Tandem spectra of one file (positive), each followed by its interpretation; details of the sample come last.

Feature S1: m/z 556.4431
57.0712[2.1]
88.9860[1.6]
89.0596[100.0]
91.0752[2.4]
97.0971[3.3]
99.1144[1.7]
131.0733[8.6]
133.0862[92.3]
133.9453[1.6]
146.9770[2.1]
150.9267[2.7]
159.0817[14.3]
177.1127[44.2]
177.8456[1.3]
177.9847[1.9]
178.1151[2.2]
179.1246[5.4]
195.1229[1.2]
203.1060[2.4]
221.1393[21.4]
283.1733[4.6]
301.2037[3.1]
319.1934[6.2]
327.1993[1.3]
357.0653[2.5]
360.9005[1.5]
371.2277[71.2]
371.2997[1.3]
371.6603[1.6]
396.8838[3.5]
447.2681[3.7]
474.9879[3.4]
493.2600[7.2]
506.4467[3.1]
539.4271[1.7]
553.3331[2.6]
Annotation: [M+NH4]+ of C28H58O9; probably Octaethylene glycol monododecyl ether, CCCCCCCCCCCCOCCOCCOCCOCCOCCOCCOCCOCCO or a near isomer. Class: Organooxygen compounds. It comes off at 17.3 min.
Annotated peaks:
- m/z 89.0596 C4H9O2+
- m/z 133.0862 C6H13O3+
- m/z 159.0817 C11H11O+
- m/z 177.1127 C8H17O4+
- m/z 221.1393 C10H21O5+
- m/z 283.1733 C12H27O7+
- m/z 371.2277 C16H35O9+
Structure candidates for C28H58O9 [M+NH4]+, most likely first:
- 73% Octaethylene glycol monododecyl ether, CCCCCCCCCCCCOCCOCCOCCOCCOCCOCCOCCOCCO
- 27% not listed

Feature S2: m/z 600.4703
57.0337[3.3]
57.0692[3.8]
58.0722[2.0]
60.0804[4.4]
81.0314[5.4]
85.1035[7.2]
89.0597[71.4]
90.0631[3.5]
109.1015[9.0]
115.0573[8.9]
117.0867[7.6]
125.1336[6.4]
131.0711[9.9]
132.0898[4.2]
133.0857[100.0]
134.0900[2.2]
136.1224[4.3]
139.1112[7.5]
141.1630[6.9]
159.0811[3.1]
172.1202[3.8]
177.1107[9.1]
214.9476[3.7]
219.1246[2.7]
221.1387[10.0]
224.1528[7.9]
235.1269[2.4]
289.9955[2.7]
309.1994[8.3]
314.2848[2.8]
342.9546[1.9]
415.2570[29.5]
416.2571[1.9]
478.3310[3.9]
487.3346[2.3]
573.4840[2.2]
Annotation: [M+NH4]+ of C30H62O10; probably Polidocanol, CCCCCCCCCCCCOCCOCCOCCOCCOCCOCCOCCOCCOCCO or a near isomer. Class: Organooxygen compounds. It comes off at 17.3 min.
Annotated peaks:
- m/z 89.0597 C4H9O2+
- m/z 109.1015 C8H13+
- m/z 125.1336 C9H17+
- m/z 131.0711 C6H11O3+
- m/z 133.0857 C6H13O3+
- m/z 139.1112 C9H15O+
- m/z 141.1630 C10H21+
- m/z 177.1107 C8H17O4+
- m/z 221.1387 C10H21O5+
- m/z 415.2570 C18H39O10+
Structure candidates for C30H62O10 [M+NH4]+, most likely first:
- 81% Polidocanol, CCCCCCCCCCCCOCCOCCOCCOCCOCCOCCOCCOCCOCCO
- 19% not listed

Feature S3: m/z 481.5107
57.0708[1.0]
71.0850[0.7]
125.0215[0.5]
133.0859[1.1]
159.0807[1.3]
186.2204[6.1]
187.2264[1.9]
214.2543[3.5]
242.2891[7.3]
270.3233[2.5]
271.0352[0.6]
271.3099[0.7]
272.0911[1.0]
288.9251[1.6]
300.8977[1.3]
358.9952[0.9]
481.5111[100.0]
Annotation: Best ion formula, uncertain: C31H65N2O+. This scan alone may not settle the call. It comes off at 17.3 min.

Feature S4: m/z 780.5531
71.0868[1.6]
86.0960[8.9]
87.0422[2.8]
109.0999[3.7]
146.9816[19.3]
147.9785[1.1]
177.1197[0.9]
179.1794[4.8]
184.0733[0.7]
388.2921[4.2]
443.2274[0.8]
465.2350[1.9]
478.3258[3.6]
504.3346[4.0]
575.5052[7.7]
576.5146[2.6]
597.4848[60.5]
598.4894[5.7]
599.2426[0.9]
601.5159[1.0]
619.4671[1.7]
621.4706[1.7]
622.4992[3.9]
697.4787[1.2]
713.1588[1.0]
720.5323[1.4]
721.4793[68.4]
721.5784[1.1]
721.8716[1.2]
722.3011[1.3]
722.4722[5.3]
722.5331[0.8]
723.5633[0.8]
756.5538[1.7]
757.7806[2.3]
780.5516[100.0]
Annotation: C42H80NNaO8P+; most likely C42H80NO8P as [M+Na]+. No structure assigned. Class: Glycerophospholipids. It comes off at 17.3 min.
Annotated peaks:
- m/z 86.0960 C5H12N+
- m/z 146.9816 C2H5NaO4P+
- m/z 179.1794 C13H23+
- m/z 388.2921 C19H44NNaO3P+
- m/z 721.4793 C39H71NaO8P+ loss of C3H9N
- m/z 722.4722 C38H70NNaO8P+ loss of C4H10
- m/z 780.5516 precursor

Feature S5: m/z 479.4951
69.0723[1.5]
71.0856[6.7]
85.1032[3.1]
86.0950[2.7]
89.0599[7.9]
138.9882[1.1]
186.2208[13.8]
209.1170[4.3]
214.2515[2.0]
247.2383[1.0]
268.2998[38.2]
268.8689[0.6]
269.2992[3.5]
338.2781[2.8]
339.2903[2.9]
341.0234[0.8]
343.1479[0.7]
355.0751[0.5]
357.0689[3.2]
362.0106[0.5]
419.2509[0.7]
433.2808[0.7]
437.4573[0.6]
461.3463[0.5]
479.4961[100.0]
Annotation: C31H63N2O+; most likely C31H62N2O as [M+H]+. No structure assigned. This scan alone may not settle the call. It comes off at 17.4 min.
Annotated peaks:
- m/z 71.0856 C5H11+
- m/z 86.0950 C5H12N+
- m/z 186.2208 C12H28N+
- m/z 214.2515 C14H32N+
- m/z 268.2998 C18H38N+
- m/z 479.4961 precursor
Structure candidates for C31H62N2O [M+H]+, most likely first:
- 17% CCCCCCCCC=CCCCCCCCCNC(=O)NCCCCCCCCCCCC (in silico)
- 83% not listed

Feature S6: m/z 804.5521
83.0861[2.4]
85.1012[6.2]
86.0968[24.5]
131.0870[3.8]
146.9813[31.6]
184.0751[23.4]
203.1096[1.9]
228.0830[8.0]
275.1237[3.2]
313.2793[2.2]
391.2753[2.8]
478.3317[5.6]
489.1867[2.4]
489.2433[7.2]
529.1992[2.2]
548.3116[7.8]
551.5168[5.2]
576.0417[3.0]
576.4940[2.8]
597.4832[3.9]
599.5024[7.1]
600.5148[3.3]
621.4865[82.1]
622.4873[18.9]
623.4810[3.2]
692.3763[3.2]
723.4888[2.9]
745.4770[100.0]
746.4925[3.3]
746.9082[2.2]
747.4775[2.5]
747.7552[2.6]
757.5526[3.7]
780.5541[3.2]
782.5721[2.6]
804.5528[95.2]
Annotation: Composition C44H80NNaO8P+; not identified further. Class: Glycerophospholipids. It comes off at 17.4 min.
Annotated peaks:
- m/z 85.1012 C6H13+
- m/z 86.0968 C5H12N+
- m/z 146.9813 C2H5NaO4P+
- m/z 548.3116 C28H48NNaO6P+
- m/z 745.4770 C41H71NaO8P+ loss of C3H9N
- m/z 804.5528 precursor

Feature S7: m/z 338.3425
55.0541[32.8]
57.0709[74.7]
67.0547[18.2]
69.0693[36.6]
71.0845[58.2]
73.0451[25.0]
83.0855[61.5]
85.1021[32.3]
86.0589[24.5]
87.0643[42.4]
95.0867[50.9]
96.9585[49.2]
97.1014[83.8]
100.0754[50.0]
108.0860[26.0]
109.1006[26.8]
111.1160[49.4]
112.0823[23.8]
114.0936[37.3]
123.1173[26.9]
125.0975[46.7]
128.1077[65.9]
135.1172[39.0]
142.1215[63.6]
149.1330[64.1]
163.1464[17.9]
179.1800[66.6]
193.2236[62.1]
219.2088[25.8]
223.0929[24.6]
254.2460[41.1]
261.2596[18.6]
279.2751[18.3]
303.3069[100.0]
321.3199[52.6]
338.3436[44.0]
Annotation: C22H44NO+; most likely C22H43NO as [M+H]+. No structure assigned. It comes off at 17.4 min.
Annotated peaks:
- m/z 55.0541 C4H7+
- m/z 57.0709 C4H9+
- m/z 67.0547 C5H7+
- m/z 69.0693 C5H9+
- m/z 71.0845 C5H11+
- m/z 83.0855 C6H11+
- m/z 85.1021 C6H13+
- m/z 86.0589 C4H8NO+
- m/z 95.0867 C7H11+
- m/z 97.1014 C7H13+
- m/z 100.0754 C5H10NO+
- m/z 109.1006 C8H13+
- m/z 111.1160 C8H15+
- m/z 123.1173 C9H15+
- m/z 125.0975 C8H13O+
- m/z 128.1077 C7H14NO+
- m/z 135.1172 C10H15+
- m/z 142.1215 C8H16NO+
- m/z 149.1330 C11H17+
- m/z 179.1800 C13H23+
- m/z 254.2460 C16H32NO+ loss of C6H12
- m/z 261.2596 C19H33+ loss of C3H11NO
- m/z 303.3069 C22H39+ loss of H2O + NH3
- m/z 338.3436 precursor

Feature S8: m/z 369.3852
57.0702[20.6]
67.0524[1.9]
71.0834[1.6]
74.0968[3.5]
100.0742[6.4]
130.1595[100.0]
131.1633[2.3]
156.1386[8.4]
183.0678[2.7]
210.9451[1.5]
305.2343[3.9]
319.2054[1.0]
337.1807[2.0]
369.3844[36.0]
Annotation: C23H49N2O+; most likely C23H48N2O as [M+H]+. No structure assigned. Class: Organic carbonic acids and derivatives. It comes off at 17.6 min.
Annotated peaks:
- m/z 57.0702 C4H9+
- m/z 100.0742 C5H10NO+
- m/z 130.1595 C8H20N+
- m/z 156.1386 C9H18NO+
- m/z 369.3844 precursor
Structure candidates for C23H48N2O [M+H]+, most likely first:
- 14% CCCCCCCCCCCCCCNC(=O)N(CCCC)CCCC (in silico)
- 86% not listed

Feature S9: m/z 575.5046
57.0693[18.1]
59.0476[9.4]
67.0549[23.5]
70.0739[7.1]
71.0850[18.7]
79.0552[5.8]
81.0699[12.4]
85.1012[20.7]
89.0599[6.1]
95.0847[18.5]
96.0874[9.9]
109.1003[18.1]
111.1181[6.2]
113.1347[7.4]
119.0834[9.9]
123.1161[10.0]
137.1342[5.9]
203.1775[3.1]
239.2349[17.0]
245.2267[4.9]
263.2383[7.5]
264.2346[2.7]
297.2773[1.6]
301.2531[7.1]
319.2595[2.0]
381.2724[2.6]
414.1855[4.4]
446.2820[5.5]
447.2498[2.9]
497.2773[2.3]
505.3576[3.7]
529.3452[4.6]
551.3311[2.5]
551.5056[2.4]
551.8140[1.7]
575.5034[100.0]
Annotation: Best ion formula, uncertain: C37H67O4+. It comes off at 17.6 min.
Annotated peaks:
- m/z 57.0693 C4H9+
- m/z 59.0476 C3H7O+
- m/z 67.0549 C5H7+
- m/z 71.0850 C5H11+
- m/z 79.0552 C6H7+
- m/z 81.0699 C6H9+
- m/z 85.1012 C6H13+
- m/z 95.0847 C7H11+
- m/z 109.1003 C8H13+
- m/z 111.1181 C8H15+
- m/z 123.1161 C9H15+
- m/z 203.1775 C15H23+
- m/z 239.2349 C16H31O+
- m/z 245.2267 C18H29+
- m/z 263.2383 C18H31O+
- m/z 297.2773 C19H37O2+
- m/z 301.2531 C21H33O+
- m/z 575.5034 precursor

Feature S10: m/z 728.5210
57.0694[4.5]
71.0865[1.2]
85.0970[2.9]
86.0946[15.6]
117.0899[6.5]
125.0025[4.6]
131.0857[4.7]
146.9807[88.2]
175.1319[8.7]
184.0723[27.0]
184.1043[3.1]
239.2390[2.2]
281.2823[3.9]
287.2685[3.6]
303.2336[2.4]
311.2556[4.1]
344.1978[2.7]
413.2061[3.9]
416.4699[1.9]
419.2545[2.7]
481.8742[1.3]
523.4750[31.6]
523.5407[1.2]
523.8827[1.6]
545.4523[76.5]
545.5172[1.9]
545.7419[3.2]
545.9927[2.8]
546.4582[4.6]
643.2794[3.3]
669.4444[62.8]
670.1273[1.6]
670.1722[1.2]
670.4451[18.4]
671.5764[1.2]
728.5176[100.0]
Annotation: C38H76NNaO8P+; most likely C38H76NO8P as [M+Na]+. No structure assigned. It comes off at 17.6 min.
Annotated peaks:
- m/z 57.0694 C4H9+
- m/z 117.0899 C6H13O2+
- m/z 131.0857 C10H11+
- m/z 146.9807 C2H5NaO4P+
- m/z 175.1319 C9H19O3+
- m/z 281.2823 C19H37O+
- m/z 413.2061 C19H35NaO6P+
- m/z 669.4444 C35H67NaO8P+ loss of C3H9N
- m/z 728.5176 precursor

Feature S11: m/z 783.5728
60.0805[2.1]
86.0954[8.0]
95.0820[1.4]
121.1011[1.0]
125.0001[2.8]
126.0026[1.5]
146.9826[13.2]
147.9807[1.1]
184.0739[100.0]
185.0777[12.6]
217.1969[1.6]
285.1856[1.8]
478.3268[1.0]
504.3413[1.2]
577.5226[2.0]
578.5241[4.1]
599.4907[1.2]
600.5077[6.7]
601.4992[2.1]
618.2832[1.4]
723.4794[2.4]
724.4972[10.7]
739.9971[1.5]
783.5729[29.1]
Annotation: Best ion formula, uncertain: C42H82NNaO8P+. What was isolated is the M+1 isotope of that ion. It comes off at 17.6 min.

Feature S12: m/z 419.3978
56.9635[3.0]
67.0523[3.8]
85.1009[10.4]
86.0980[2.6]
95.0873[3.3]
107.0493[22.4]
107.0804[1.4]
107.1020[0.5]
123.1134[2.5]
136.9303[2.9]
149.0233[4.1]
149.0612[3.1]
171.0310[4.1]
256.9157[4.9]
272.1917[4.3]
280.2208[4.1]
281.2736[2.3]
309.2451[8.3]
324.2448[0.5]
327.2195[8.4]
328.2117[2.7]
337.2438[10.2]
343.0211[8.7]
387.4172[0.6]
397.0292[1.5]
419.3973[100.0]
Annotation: Best ion formula, uncertain: C25H52N2NaO+. Another ion of the same compound would help confirm this. It comes off at 17.7 min.

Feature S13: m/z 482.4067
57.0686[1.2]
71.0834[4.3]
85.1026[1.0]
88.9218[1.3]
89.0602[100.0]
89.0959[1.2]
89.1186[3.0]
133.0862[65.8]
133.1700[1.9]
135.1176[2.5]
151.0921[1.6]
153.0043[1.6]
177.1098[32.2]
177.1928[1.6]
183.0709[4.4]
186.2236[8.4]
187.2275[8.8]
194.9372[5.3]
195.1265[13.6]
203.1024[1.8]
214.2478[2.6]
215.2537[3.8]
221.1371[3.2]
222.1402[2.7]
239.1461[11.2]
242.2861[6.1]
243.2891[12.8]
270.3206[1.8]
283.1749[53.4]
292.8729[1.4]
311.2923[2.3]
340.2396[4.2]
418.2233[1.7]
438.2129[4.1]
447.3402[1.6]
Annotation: C25H56NO7+; most likely C25H52O7 as [M+NH4]+. No structure assigned. It comes off at 17.7 min.
Annotated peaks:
- m/z 186.2236 C12H28N+
- m/z 242.2861 C16H36N+
- m/z 283.1749 C12H27O7+
Structure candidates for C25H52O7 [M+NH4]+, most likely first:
- 13% CCCCCCCCCCCCCOCCOCCOCCOCCOCCOCCO
- 7% CCCCCCCCCCCC(C)OCCOCCOCCOCCOCCOCCO (in silico)
- 80% not listed

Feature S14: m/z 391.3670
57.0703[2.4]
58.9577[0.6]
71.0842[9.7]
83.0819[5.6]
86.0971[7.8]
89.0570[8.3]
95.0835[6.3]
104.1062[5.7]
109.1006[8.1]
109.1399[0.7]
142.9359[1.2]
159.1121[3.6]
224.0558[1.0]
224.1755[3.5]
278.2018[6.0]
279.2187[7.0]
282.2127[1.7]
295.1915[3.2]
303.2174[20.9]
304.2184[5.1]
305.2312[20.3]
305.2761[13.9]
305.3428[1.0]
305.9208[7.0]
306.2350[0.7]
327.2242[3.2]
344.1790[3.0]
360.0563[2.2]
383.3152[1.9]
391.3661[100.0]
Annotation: Composition C23H48N2NaO+; not identified further. Another ion of the same compound would help confirm this. It comes off at 17.7 min.

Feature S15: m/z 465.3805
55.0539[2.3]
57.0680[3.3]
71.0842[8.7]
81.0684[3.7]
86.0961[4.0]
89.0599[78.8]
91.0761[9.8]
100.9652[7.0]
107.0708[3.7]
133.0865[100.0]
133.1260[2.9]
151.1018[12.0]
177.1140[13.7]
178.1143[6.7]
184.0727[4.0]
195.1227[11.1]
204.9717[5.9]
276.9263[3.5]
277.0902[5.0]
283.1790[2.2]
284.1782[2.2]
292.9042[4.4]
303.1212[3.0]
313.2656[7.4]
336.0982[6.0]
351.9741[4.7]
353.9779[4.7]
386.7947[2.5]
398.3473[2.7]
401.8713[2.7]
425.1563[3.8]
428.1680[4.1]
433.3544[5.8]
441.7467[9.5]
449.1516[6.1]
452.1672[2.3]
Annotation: Best ion formula, uncertain: C25H53O7+. It comes off at 17.8 min.
Annotated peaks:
- m/z 71.0842 C5H11+
- m/z 91.0761 C4H11O2+
- m/z 195.1227 C8H19O5+
- m/z 433.3544 C24H49O6+ loss of CH4O
Structure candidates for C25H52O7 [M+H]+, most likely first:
- 10% CCCCCCCCCCCCCOCCOCCOCCOCCOCCOCCO
- 90% not listed

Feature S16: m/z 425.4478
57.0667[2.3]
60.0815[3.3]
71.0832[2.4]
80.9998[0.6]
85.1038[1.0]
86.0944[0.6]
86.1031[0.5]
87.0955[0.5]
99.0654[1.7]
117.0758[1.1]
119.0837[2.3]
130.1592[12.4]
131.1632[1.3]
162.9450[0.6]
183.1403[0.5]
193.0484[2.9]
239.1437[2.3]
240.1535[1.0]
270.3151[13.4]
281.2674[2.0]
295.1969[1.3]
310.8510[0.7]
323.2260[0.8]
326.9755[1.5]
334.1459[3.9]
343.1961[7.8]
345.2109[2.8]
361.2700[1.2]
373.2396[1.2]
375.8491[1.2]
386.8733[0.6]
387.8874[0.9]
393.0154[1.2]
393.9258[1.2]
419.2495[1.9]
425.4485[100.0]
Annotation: Best ion formula, uncertain: C27H57N2O+. It comes off at 17.8 min.

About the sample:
Mass spectrometer: 6545 Q-TOF LC/MS
Run type: blank
Data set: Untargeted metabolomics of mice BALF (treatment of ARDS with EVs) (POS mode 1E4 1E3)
